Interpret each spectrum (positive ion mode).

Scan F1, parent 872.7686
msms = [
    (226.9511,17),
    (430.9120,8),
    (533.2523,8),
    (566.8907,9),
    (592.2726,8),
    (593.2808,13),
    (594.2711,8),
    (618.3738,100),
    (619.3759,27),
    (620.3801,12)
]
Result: Best ion formula, uncertain: C55H102NO6+. Some main peaks are unassigned, so the spectrum may be mixed. Retention time: 676 s.

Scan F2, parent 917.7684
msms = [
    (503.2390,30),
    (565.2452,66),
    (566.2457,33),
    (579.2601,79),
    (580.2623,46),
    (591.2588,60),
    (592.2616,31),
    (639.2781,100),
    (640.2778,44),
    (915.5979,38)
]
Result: Best ion formula, uncertain: C58H102NaO6+. This ion alone may not settle the call. Some main peaks are unassigned, so the spectrum may be mixed. Retention time: 612 s.

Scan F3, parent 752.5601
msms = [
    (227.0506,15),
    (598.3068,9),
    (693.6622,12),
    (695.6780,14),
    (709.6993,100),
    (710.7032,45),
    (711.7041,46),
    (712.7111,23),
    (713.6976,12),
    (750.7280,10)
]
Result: Best ion formula, uncertain: C43H79NO7P+. Some main peaks are unassigned, so the spectrum may be mixed. Retention time: 727 s.

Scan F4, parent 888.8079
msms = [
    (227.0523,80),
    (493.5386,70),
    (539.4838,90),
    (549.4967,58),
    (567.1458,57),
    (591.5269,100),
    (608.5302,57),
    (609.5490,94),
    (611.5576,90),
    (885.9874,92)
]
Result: Fragments: 611.5576 C38H75O5+, 609.5490 C38H73O5+, 493.5386 C34H69O+, 227.0523 C10H11O6+. Best ion formula, uncertain: C56H106NO6+. Likely class: Glycerolipids. Retention time: 725 s.

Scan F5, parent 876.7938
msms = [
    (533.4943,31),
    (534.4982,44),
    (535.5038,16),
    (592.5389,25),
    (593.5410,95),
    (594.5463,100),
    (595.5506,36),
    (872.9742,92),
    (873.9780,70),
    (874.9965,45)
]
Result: Peaks explained: 594.5463 C37H72NO4+, 533.4943 C35H65O3+. Best ion formula, uncertain: C55H106NO6+. Retention time: 708 s.

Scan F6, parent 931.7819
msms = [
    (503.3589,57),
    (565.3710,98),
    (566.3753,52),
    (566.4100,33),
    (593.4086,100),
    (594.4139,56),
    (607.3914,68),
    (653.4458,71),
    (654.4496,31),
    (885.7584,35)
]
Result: Best ion formula, uncertain: C59H104NaO6+. This ion alone may not settle the call. Retention time: 687 s.

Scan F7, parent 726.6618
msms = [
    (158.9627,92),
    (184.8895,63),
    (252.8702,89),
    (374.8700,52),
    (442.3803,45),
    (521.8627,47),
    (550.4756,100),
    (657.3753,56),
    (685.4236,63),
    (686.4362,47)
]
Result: Best ion formula, uncertain: C44H88NO6+. Some main peaks are unassigned, so the spectrum may be mixed. Retention time: 601 s.

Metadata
Species: Cyanobacteria
Instrument: maXis
Preparation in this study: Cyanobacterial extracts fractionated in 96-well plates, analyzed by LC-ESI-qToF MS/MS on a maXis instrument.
Method: LC-ESI-qToF MS/MS, maXis
Title: Cyanobacteria
